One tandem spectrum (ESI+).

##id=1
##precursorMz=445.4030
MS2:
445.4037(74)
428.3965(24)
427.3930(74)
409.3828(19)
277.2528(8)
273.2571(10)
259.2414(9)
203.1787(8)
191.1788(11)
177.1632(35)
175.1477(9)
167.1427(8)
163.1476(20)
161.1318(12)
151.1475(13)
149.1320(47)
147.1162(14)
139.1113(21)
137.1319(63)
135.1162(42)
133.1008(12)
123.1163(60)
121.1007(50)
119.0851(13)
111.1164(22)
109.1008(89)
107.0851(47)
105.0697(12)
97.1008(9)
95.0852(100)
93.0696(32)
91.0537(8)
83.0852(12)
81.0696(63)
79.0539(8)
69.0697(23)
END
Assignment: Precursor loses H2O to 427.3930, 2 H2O to 409.3828. Ion formula C30H53O2+; adduct and structure open. This scan alone may not settle the call. Confidence 0.96. Elutes at 1036 s.

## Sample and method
Organism: Hyrtios (sponge)
Study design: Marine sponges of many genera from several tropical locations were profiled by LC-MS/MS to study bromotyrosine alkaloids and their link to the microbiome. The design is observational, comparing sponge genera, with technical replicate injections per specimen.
Sample: method: C18 reversed phase, positive ESI, Bruker ImpactII Qq-TOF; material: frozen sponge tissue; setting: Solomon Islands; extract: dichloromethane-methanol (1:1)
Study: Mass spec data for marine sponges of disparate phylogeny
Keywords: Marine sponge, Natural products
MassIVE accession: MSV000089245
